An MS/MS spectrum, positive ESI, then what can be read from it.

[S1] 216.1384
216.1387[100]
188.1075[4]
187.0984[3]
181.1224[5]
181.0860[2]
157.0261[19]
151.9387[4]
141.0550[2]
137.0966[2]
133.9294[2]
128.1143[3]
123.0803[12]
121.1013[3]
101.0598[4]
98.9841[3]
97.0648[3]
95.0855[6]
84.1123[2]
Ion formula probably C14H18NO+. RT = 9.3 min

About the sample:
Organism listed for the study: Coral
MS platform: Q Exactive
Study: Coral Organelles
